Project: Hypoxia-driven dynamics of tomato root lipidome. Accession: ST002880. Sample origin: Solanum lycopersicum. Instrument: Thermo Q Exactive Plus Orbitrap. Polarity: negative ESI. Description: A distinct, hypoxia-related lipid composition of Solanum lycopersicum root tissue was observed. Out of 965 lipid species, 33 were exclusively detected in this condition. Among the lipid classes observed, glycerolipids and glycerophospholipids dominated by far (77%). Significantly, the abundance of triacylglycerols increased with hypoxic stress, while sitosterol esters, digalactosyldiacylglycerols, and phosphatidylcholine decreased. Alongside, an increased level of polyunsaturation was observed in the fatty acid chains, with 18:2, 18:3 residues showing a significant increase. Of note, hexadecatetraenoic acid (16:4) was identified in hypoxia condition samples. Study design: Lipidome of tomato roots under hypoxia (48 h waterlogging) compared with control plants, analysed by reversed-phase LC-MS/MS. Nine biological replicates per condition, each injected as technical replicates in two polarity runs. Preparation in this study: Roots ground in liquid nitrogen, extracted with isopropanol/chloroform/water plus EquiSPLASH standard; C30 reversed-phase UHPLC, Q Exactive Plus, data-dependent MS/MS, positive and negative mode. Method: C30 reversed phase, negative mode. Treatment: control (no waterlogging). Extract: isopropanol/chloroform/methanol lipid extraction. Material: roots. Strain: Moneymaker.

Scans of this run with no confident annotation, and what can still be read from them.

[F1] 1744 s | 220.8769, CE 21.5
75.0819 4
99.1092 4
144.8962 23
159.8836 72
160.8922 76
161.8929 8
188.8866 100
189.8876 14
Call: Reads as inorganic or metal-containing ion. Confidence 0.80.

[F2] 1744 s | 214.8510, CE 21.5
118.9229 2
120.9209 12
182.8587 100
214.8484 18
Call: Reads as inorganic or metal-containing ion. This scan alone may not settle the call. Confidence 0.78. The spectrum may be mixed.

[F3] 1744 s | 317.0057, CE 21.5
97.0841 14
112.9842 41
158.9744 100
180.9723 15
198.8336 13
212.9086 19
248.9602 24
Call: Reads as inorganic or metal-containing ion. Confidence 0.80.

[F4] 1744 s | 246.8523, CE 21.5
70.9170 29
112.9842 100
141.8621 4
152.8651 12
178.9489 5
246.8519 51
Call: Reads as inorganic or metal-containing ion. Confidence 0.80.

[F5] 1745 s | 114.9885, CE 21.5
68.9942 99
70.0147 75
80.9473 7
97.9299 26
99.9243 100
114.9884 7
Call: Reads as inorganic or metal-containing ion. This scan alone may not settle the call. Confidence 0.76. The spectrum may be mixed.

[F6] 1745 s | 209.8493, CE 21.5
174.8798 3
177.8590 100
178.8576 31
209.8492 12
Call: Reads as inorganic or metal-containing ion. Confidence 0.80.

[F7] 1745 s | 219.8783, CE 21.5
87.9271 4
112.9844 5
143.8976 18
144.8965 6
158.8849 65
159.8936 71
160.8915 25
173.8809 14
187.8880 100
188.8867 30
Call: Reads as inorganic or metal-containing ion. Confidence 0.80.

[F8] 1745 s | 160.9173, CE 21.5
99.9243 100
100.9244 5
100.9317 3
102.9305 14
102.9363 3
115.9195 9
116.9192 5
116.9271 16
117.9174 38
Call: Reads as inorganic or metal-containing ion. Confidence 0.80. The spectrum may be mixed.

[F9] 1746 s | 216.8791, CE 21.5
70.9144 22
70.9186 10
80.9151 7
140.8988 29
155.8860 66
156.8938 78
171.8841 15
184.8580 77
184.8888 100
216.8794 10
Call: Reads as inorganic or metal-containing ion. Confidence 0.80.

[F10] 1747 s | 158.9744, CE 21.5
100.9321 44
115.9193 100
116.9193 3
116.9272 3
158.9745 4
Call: Reads as inorganic or metal-containing ion. Confidence 0.80.

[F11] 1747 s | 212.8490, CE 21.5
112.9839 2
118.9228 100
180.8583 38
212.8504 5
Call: Reads as inorganic or metal-containing ion. Confidence 0.80. The spectrum may be mixed.

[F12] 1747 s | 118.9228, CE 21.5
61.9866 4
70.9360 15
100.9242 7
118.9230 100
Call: Reads as inorganic or metal-containing ion. This scan alone may not settle the call. Confidence 0.78. The spectrum may be mixed.

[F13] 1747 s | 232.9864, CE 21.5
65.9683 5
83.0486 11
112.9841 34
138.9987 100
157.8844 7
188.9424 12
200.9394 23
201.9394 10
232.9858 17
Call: Reads as inorganic or metal-containing ion. This scan alone may not settle the call. Confidence 0.78. The spectrum may be mixed.

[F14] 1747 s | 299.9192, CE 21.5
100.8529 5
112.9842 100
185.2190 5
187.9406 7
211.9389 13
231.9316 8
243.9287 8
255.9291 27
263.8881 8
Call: Reads as inorganic or metal-containing ion. Confidence 0.80.

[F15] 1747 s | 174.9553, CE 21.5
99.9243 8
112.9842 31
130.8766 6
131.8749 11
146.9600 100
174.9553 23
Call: Reads as inorganic or metal-containing ion. This scan alone may not settle the call. Confidence 0.78. The spectrum may be mixed.
